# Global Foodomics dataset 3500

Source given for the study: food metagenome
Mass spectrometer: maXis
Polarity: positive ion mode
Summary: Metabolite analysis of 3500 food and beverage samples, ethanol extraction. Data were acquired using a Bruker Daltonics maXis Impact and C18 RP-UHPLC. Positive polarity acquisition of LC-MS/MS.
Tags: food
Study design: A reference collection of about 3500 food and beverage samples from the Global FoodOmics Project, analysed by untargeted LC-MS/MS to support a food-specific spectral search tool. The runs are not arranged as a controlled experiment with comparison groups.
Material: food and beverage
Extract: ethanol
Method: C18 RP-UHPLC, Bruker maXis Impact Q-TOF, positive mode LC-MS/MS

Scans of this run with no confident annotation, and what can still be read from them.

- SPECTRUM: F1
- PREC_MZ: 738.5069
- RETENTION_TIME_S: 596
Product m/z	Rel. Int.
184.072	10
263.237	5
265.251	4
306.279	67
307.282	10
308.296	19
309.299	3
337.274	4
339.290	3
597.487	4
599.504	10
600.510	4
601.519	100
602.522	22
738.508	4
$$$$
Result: C39H74NNaO8P+; most likely C39H74NO8P as [M+Na]+. No structure assigned. Class: Glycerophospholipids.
Peaks: 263.237 C18H31O+; 306.279 C20H36NO+; 308.296 C20H38NO+; 337.274 C21H37O3+; 738.508 C39H74NNaO8P+ precursor

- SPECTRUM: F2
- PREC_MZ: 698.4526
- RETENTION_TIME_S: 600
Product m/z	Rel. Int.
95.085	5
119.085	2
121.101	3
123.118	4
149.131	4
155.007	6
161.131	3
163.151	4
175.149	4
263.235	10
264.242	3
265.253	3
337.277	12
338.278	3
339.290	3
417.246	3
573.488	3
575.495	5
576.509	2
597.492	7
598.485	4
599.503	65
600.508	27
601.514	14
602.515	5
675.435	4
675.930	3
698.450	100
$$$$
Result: By mass alone: 121.101 C9H13+, 95.085 C7H11+.

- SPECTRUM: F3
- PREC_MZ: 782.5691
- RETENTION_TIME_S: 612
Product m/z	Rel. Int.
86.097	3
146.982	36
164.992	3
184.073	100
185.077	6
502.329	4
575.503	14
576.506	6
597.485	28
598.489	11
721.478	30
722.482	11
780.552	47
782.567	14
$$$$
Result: Ion formula probably C44H81NO8P+. Class: Glycerophospholipids.
Peaks: 184.073 C5H15NO4P+; 575.503 C37H67O4+; 782.567 C44H81NO8P+ precursor

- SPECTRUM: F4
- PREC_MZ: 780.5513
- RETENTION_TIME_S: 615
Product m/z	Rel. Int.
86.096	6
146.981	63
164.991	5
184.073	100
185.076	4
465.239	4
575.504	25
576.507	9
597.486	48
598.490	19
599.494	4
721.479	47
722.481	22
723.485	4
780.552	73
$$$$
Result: Ion formula probably C42H80NNaO8P+. Class: Glycerophospholipids.
Peaks: 86.096 C5H12N+; 146.981 C2H5NaO4P+; 164.991 C2H7NaO5P+; 465.239 C23H39NaO6P+; 575.504 C37H67O4+; 721.479 C39H71NaO8P+; 780.552 C42H80NNaO8P+ precursor

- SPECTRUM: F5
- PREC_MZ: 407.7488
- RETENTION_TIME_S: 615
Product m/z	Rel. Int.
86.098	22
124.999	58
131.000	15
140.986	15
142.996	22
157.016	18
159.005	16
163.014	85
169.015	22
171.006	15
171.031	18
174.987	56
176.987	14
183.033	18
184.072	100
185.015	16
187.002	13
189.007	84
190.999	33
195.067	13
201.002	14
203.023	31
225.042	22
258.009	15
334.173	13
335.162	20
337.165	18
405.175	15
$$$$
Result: Unknown.

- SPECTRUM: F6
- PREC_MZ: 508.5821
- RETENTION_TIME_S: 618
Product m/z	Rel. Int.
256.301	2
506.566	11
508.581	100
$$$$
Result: The ion is C35H74N+.

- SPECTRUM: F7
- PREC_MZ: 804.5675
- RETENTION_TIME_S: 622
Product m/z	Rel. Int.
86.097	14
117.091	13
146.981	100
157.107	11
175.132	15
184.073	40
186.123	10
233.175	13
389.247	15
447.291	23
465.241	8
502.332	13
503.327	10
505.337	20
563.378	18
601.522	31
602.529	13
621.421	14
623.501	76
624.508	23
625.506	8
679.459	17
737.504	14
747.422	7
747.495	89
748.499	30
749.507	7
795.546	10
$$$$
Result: By mass alone: 117.091 C6H13O2+.

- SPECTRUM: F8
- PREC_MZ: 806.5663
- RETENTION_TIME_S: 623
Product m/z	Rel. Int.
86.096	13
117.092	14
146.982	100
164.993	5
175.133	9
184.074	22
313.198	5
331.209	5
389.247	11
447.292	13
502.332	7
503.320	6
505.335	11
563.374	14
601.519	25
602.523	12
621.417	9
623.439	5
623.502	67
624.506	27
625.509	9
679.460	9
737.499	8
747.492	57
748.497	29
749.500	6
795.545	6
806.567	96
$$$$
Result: Ion formula probably C44H82NNaO8P+.
Peaks: 86.096 C5H12N+; 117.092 C6H13O2+; 146.982 C2H5NaO4P+; 164.993 C2H7NaO5P+; 175.133 C9H19O3+; 313.198 C15H30NaO5+; 389.247 C27H33O2+; 623.439 C34H65NaO6P+; 747.492 C41H73NaO8P+; 806.567 C44H82NNaO8P+ precursor

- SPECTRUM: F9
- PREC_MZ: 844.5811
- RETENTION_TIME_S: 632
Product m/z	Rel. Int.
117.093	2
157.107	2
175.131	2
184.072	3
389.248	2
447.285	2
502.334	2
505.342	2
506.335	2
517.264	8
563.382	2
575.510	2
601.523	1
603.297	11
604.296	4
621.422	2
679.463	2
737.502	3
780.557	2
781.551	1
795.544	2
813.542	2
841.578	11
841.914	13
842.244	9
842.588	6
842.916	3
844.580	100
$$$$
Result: Ion formula probably C47H84NNaO8P+. Another ion of the same compound would help confirm this.

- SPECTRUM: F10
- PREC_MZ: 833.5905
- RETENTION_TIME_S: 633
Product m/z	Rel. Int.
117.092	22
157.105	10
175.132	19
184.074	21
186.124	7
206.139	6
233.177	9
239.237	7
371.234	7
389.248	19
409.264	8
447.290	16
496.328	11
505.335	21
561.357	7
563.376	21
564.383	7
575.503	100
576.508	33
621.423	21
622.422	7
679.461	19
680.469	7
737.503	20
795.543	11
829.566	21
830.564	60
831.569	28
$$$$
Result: Ion formula probably C48H83NO8P+. The selected precursor is its M+1 isotope peak.

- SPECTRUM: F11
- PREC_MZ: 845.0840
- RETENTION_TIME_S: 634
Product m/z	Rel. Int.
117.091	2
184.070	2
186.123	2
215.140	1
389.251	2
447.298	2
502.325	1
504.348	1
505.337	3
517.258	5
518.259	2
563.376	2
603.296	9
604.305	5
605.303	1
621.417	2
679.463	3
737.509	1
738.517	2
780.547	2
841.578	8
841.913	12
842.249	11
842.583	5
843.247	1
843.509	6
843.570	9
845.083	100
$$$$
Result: By mass alone: 117.091 C6H13O2+.

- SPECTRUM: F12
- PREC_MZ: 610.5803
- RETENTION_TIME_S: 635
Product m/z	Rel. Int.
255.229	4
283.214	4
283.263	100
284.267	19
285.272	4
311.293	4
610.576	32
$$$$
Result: Ion formula probably C38H76NO4+.
Candidates for C38H76NO4 [M]+, with the chance of each: bis(2-hexadecanoyloxyethyl)-dimethylazanium, CCCCCCCCCCCCCCCC(=O)OCC[N+](C)(C)CCOC(=O)CCCCCCCCCCCCCCC: 0.36; not listed: 0.64
Peaks: 283.263 C18H35O2+; 610.576 C38H76NO4+ precursor

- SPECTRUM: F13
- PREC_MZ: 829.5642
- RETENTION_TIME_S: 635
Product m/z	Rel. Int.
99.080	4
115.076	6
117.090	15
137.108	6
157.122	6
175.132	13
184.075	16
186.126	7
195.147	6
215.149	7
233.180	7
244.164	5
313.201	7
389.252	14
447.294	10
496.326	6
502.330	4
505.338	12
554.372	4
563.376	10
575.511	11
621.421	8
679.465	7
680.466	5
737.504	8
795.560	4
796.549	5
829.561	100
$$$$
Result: By mass alone: 157.122 C9H17O2+, 137.108 C8H13N2+.

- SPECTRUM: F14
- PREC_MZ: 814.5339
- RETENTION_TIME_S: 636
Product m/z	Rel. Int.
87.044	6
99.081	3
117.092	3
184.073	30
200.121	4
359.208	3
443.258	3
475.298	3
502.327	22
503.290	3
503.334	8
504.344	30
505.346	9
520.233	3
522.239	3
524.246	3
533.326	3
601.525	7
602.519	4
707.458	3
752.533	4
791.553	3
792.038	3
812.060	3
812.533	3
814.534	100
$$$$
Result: Ion formula probably C47H77NO8P+. Class: Glycerophospholipids. This scan alone may not settle the call.
Peaks: 87.044 C4H7O2+; 99.081 C6H11O+; 184.073 C5H15NO4P+; 443.258 C30H35O3+; 475.298 C28H44O4P+; 502.327 C26H49NO6P+; 503.290 C29H44O5P+; 504.344 C26H51NO6P+; 522.239 C27H39O8P+•; 814.534 C47H77NO8P+ precursor

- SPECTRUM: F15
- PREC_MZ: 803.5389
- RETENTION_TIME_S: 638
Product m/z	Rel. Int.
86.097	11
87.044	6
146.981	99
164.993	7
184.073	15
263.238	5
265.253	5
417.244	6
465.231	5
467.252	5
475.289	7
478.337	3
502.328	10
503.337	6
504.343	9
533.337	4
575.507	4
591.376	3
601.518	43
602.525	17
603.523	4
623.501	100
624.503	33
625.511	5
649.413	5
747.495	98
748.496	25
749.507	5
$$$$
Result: By mass alone: 87.044 C4H7O2+, 86.097 C5H12N+.

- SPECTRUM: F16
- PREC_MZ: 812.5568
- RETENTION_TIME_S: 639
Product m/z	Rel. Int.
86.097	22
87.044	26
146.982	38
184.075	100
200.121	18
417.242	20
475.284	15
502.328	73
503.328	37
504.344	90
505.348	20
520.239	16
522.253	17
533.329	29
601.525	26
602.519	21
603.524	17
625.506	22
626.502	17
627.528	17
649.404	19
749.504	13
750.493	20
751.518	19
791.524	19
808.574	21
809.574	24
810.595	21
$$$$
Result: A weak lead: LPC 40:10, C48H78NO7P, [M+H]+. This scan alone may not settle the call.
Peaks: 86.097 C5H12N+; 87.044 C4H7O2+; 184.075 C12H10NO+; 417.242 C28H33O3+; 502.328 C26H49NO6P+; 503.328 C30H48O4P+; 504.344 C26H51NO6P+

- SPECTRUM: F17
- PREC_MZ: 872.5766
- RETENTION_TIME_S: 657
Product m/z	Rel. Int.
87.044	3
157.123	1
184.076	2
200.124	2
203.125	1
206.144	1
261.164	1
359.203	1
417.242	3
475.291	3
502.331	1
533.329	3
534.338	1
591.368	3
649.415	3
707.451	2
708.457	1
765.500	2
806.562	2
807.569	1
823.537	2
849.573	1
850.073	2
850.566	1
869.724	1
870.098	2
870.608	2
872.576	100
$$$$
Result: By mass alone: 157.123 C9H17O2+, 87.044 C4H7O2+.

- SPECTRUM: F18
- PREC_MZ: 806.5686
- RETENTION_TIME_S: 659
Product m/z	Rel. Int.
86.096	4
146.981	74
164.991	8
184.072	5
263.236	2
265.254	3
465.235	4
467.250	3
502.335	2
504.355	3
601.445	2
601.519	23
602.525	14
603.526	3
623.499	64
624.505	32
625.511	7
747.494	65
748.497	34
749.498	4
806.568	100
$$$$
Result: Ion formula probably C44H82NNaO8P+. Class: Glycerophospholipids.
Peaks: 86.096 C5H12N+; 146.981 C2H5NaO4P+; 164.991 C2H7NaO5P+; 747.494 C41H73NaO8P+; 806.568 C44H82NNaO8P+ precursor

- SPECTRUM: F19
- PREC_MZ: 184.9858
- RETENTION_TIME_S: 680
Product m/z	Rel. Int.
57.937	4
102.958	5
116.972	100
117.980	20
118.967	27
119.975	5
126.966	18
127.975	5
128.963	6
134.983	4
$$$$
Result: Likely inorganic or metal-containing ion.
